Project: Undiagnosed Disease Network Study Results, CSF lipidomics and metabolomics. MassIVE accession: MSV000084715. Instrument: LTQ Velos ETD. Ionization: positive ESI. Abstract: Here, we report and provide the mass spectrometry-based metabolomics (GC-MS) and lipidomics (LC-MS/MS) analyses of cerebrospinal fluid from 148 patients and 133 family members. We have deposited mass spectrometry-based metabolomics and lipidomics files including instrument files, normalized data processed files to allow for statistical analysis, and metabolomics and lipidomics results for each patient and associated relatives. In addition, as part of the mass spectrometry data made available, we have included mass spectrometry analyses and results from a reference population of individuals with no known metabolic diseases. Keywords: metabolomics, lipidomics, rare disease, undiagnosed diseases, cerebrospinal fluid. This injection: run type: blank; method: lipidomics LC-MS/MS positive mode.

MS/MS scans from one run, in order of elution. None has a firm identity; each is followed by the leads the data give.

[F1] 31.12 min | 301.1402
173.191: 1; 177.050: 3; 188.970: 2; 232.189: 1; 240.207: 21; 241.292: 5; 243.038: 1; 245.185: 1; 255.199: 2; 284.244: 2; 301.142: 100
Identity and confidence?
Best ion formula, uncertain: C16H22NaO4+. This scan alone may not settle the call.

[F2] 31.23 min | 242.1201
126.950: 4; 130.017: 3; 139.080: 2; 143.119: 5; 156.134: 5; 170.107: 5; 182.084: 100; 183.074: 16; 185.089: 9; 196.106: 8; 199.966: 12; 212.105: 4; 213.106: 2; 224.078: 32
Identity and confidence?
Best ion formula, uncertain: C12H20NO2S+. This scan alone may not settle the call. Much of the strong signal is not assigned to this ion.

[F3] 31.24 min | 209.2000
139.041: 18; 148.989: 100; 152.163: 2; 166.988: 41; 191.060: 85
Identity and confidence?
Best ion formula, uncertain: C13H25N2+. This scan alone may not settle the call. Much of the strong signal is not assigned to this ion.

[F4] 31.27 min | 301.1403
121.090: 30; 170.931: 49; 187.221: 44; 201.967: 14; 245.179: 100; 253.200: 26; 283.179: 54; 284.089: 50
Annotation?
Best ion formula, uncertain: C16H22NaO4+. This scan alone may not settle the call.

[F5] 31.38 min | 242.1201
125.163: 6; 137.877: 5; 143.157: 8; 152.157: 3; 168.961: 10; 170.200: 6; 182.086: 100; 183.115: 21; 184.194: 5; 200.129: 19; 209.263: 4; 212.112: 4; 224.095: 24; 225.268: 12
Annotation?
Best ion formula, uncertain: C12H20NO2S+. This scan alone may not settle the call. Much of the strong signal is not assigned to this ion.

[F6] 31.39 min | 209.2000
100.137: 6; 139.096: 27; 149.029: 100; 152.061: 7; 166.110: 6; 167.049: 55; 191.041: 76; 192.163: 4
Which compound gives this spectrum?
Best ion formula, uncertain: C13H25N2+. This scan alone may not settle the call. Much of the strong signal is not assigned to this ion.

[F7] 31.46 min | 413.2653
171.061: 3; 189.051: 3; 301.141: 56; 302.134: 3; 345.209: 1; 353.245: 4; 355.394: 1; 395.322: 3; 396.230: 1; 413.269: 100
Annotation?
Best ion formula, uncertain: C24H38NaO4+. Class: Benzene and substituted derivatives.
Annotated peaks: 413.269 C24H38NaO4+ precursor | 353.245 C22H34NaO2+ (C2H4O2 lost) | 301.141 C16H22NaO4+ (C8H16 lost) | 189.051 C9H10NaO3+
Structure candidates for C24H38O4 [M+Na]+, most likely first: Dioctyl Phthalate, CCCCCCCCOC(=O)c1ccccc1C(=O)OCCCCCCCC: 30% | Diisooctyl phthalate, CC(C)CCCCCOC(=O)c1ccccc1C(=O)OCCCCCC(C)C: 7% | other: 63%

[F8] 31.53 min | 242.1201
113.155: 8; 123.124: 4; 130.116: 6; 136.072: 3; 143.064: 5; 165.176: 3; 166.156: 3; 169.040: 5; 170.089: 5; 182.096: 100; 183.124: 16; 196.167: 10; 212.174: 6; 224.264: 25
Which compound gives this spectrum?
Best ion formula, uncertain: C12H20NO2S+. This scan alone may not settle the call. Much of the strong signal is not assigned to this ion.
